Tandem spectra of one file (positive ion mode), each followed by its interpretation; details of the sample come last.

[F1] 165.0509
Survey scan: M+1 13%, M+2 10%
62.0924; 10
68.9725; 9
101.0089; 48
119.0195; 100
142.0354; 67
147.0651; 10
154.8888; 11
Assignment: Probably not a sample metabolite as such: magnesium adduct ion, MgC6H9N2O2+. Estimated probability 0.65. RT = 5.8 min Energy setting: 35.

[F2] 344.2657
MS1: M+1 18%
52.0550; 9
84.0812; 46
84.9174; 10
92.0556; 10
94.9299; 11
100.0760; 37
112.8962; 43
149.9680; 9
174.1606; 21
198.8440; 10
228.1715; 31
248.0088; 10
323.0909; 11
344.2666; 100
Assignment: No annotation. RT = 5.8 min Energy setting: 35.

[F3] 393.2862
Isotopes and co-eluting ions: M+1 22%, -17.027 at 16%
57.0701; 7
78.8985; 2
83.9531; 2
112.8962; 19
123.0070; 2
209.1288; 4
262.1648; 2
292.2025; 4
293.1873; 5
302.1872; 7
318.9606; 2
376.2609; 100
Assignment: [M+NH4]+ of C21H33N3O3; a weak lead is CC(C)(C)C(=O)Nc1cc(NC(=O)C(C)(C)C)cc(NC(=O)C(C)(C)C)c1 or something close to it. Likely class: Benzene and substituted derivatives. Estimated probability 0.51. RT = 5.8 min Energy setting: 35.
Fragment ions: 376.2609 C21H34N3O3+ (loss of NH3); 293.1873 C16H25N2O3+; 292.2025 C16H26N3O2+; 57.0701 C4H9+
Ranked candidates for C21H33N3O3 [M+NH4]+: CC(C)(C)C(=O)Nc1cc(NC(=O)C(C)(C)C)cc(NC(=O)C(C)(C)C)c1, p=36%; something else, p=64%

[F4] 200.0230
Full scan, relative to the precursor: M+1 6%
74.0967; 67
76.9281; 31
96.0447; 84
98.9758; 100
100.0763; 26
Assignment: Reads as inorganic or metal-containing ion. This scan alone may not settle the call. Estimated probability 0.78. RT = 5.7 min Energy setting: 35.

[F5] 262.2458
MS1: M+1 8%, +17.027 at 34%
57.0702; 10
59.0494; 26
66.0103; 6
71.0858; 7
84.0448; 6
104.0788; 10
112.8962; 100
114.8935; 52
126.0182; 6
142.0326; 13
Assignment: The ion is C15H33O3+. What was isolated is the M+1 isotope of that ion. RT = 5.8 min Energy setting: 35.

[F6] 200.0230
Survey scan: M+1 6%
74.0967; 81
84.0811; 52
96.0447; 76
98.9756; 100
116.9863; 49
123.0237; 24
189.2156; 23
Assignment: Reads as inorganic or metal-containing ion. This scan alone may not settle the call. Estimated probability 0.78. RT = 5.8 min Energy setting: 35.

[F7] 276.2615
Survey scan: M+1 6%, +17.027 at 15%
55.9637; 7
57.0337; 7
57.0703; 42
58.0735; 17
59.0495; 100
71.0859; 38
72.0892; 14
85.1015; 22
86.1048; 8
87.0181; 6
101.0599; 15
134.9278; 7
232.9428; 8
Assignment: Ion C16H35O3+, likely [M+H]+ of C16H34O3; structure open. What was isolated is the M+1 isotope of that ion. Estimated probability 0.91. RT = 5.8 min Energy setting: 35.

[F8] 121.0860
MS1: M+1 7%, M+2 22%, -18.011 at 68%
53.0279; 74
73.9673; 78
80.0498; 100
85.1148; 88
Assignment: Tentative composition C5H13O3+. Much of the strong signal is not assigned to this ion. RT = 5.8 min Energy setting: 35.

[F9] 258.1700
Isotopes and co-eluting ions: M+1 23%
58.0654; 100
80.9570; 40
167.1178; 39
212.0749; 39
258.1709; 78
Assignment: The ion is C13H24NO4+. This scan alone may not settle the call. RT = 5.7 min Energy setting: 35.

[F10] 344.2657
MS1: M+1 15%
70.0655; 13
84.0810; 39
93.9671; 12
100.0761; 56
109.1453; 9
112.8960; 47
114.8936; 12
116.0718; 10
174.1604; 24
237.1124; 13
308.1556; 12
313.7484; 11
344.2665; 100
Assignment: No confident match or formula. RT = 5.8 min Energy setting: 35.

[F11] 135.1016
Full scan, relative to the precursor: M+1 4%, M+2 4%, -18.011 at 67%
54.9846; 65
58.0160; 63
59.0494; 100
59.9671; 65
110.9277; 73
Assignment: Ion C6H15O3+, likely [M+H]+ of C6H14O3; structure open. Much of the strong signal is not assigned to this ion. RT = 5.8 min Energy setting: 35.

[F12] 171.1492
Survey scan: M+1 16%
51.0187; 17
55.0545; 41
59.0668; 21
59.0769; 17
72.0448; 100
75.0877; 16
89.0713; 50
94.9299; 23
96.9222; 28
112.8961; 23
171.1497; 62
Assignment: Tentatively 3-Cyclohexyl-1,1-dimethylurea, CN(C)C(=O)NC1CCCCC1 (C9H18N2O, [M+H]+). This scan alone may not settle the call. Estimated probability 0.56. RT = 5.7 min Energy setting: 35.
Fragment ions: 171.1497 C9H19N2O+ (precursor); 89.0713 C3H9N2O+ (loss of C6H10); 72.0448 C3H6NO+ (loss of C6H13N); 55.0545 C4H7+
Ranked candidates for C9H18N2O [M+H]+: 3-Cyclohexyl-1,1-dimethylurea, CN(C)C(=O)NC1CCCCC1, p=56%; N,N,4,4,6-pentamethyl-5,6-dihydro-1,3-oxazin-2-amine, CC1CC(C)(C)N=C(N(C)C)O1, p=4%; something else, p=40%

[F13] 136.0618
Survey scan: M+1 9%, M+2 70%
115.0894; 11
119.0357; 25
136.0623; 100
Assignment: The ion is C5H6N5+. This scan alone may not settle the call. Estimated probability 0.98. RT = 5.8 min Energy setting: 35.
Fragment ions: 136.0623 C5H6N5+ (precursor); 119.0357 C5H3N4+ (loss of NH3)

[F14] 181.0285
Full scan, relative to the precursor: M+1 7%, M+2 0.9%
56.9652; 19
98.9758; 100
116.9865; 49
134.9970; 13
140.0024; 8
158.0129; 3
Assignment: Reads as inorganic or metal-containing ion. Estimated probability 0.80. RT = 5.8 min Energy setting: 35.

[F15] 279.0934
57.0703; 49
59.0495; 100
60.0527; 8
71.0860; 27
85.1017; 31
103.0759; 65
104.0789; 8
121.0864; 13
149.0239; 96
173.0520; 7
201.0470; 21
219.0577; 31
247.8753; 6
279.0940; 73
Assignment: Tentative composition C18H16OP+. The spectrum may be mixed. RT = 5.7 min Energy setting: 35.

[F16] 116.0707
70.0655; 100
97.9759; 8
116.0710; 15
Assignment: Ion C5H10NO2+, likely [M+H]+ of C5H9NO2; structure open. Likely class: Carboxylic acids and derivatives. This scan alone may not settle the call. Estimated probability 0.73. RT = 5.8 min Energy setting: 35.
Fragment ions: 116.0710 C5H10NO2+ (precursor); 70.0655 C4H8N+ (loss of CH2O2)
Ranked candidates for C5H9NO2 [M+H]+: Proline, O=C(O)C1CCCN1, p=33%; Allylglycine, C=CCC(N)C(=O)O, p=4%; something else, p=63%

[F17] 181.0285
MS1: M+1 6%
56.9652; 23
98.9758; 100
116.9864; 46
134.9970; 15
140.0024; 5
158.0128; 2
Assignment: Reads as inorganic or metal-containing ion. Estimated probability 0.80. RT = 5.9 min Energy setting: 35.

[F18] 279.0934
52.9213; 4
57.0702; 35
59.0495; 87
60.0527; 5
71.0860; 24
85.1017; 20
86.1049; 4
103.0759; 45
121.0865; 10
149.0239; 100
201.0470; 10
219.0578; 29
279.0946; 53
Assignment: Tentative composition C18H16OP+. The spectrum may be mixed. RT = 5.8 min Energy setting: 35.

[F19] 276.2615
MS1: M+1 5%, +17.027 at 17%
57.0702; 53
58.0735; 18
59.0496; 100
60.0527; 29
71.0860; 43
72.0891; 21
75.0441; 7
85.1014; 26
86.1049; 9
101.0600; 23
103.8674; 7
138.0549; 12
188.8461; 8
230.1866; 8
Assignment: Ion C16H35O3+, likely [M+H]+ of C16H34O3; structure open. What was isolated is the M+1 isotope of that ion. Estimated probability 0.92. RT = 5.9 min Energy setting: 35.

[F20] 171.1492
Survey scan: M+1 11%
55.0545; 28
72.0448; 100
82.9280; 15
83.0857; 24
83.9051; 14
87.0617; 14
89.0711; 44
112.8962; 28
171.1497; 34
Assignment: Tentatively 3-Cyclohexyl-1,1-dimethylurea, CN(C)C(=O)NC1CCCCC1 (C9H18N2O, [M+H]+). Estimated probability 0.59. RT = 5.8 min Energy setting: 35.
Fragment ions: 171.1497 C9H19N2O+ (precursor); 89.0711 C3H9N2O+ (loss of C6H10); 83.0857 C6H11+ (loss of C3H8N2O); 72.0448 C3H6NO+ (loss of C6H13N); 55.0545 C4H7+
Ranked candidates for C9H18N2O [M+H]+: 3-Cyclohexyl-1,1-dimethylurea, CN(C)C(=O)NC1CCCCC1, p=59%; N,N,4,4,6-pentamethyl-5,6-dihydro-1,3-oxazin-2-amine, CC1CC(C)(C)N=C(N(C)C)O1, p=5%; something else, p=36%

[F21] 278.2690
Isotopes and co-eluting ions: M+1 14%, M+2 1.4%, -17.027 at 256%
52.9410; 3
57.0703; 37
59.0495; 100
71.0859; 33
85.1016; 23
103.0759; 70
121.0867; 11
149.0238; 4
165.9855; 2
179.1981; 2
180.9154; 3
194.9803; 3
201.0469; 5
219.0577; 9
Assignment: [M+NH4]+ of C15H32O3; a weak lead is 1-[2-(2-methoxyethoxy)ethoxy]decane, CCCCCCCCCCOCCOCCOC or something close to it. Likely class: Organooxygen compounds. Estimated probability 0.52. RT = 5.8 min Energy setting: 35.
Fragment ions: 121.0867 C5H13O3+; 103.0759 C5H11O2+; 85.1016 C6H13+; 71.0859 C5H11+; 59.0495 C3H7O+; 57.0703 C4H9+
Ranked candidates for C15H32O3 [M+NH4]+: 1-[2-(2-methoxyethoxy)ethoxy]decane, CCCCCCCCCCOCCOCCOC, p=52%; 2-(1-decoxypropan-2-yloxy)ethanol, CCCCCCCCCCOCC(C)OCCO, p=4%; something else, p=44%

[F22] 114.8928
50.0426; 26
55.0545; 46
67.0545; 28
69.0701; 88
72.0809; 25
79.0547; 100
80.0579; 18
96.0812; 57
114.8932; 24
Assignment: Unassigned. RT = 5.8 min Energy setting: 35.

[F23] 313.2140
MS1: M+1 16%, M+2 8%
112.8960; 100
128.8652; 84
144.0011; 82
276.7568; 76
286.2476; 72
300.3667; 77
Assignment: The ion is C16H34KO3+. This ion alone may not settle the call. Much of the strong signal is not assigned to this ion. RT = 5.8 min Energy setting: 35.

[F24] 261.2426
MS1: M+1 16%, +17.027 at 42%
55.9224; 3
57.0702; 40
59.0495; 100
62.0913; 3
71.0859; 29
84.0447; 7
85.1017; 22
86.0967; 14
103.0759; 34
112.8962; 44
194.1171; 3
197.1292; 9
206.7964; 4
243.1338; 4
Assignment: No confident match or formula. RT = 5.9 min Energy setting: 35.

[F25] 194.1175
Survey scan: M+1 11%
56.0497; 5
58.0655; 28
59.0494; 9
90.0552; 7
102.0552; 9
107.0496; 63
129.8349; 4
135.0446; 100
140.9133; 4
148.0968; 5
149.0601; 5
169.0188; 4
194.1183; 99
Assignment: Ion C11H16NO2+, likely [M]+ of C11H16NO2; structure open. Estimated probability 0.84. RT = 5.8 min Energy setting: 35.
Fragment ions: 194.1183 C11H16NO2+ (precursor); 149.0601 C9H9O2+ (loss of C2H7N); 135.0446 C8H7O2+ (loss of C3H9N); 107.0496 C7H7O+ (loss of C4H9NO); 102.0552 C4H8NO2+ (loss of C7H8); 90.0552 C3H8NO2+; 59.0494 C3H7O+; 58.0655 C3H8N+; 56.0497 C3H6N+
Ranked candidates for C11H16NO2 [M]+: (4-carboxyphenyl)methyl-trimethylazanium, C[N+](C)(C)Cc1ccc(C(=O)O)cc1, p=55%; (3-carboxyphenyl)methyl-trimethylazanium, C[N+](C)(C)Cc1cccc(C(=O)O)c1, p=6%; something else, p=39%

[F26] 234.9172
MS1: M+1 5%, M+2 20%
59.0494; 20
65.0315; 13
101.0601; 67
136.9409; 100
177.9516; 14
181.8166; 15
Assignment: Neutral losses: H3PO4 to 136.9409. RT = 5.7 min Energy setting: 35.

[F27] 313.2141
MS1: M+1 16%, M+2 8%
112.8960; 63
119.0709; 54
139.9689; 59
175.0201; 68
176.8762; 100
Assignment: The ion is C16H34KO3+. This ion alone may not settle the call. Much of the strong signal is not assigned to this ion. RT = 5.8 min Energy setting: 35.

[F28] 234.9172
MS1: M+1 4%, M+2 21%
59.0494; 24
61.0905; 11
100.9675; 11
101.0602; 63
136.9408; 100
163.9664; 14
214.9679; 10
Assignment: Neutral losses: H3PO4 to 136.9408. RT = 5.8 min Energy setting: 35.

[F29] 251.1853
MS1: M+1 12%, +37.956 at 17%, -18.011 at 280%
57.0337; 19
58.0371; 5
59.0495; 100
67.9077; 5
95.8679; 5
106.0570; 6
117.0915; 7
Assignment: [M+H]+ of C12H26O5; a weak lead is Tetrapropylene glycol, CC(O)COC(C)COC(C)COC(C)CO or something close to it. Likely class: Organooxygen compounds. Estimated probability 0.51. RT = 5.8 min Energy setting: 35.
Fragment ions: 117.0915 C6H13O2+; 59.0495 C3H7O+; 57.0337 C3H5O+
Ranked candidates for C12H26O5 [M+H]+: Tetrapropylene glycol, CC(O)COC(C)COC(C)COC(C)CO, p=38%; CC(O)COCC(C)OC(C)COCC(C)O, p=7%; 1-[2-[2-(2-hydroxypropoxy)propoxy]propoxy]propan-2-ol, CC(O)COCC(C)OCC(C)OCC(C)O, p=6%; 3-[3-[3-(3-hydroxypropoxy)propoxy]propoxy]propan-1-ol, OCCCOCCCOCCCOCCCO, p=4%; something else, p=45%

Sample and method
Organism: Vibrio cholerae
Instrument: Thermo Fusion Orbitrap
Study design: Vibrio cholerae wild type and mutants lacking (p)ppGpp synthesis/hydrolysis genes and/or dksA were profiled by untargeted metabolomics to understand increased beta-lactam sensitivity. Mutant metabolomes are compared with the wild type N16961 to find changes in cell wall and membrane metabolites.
Method: hilic pos
Material: bacterial cells
Strain: N16961 background
Sample: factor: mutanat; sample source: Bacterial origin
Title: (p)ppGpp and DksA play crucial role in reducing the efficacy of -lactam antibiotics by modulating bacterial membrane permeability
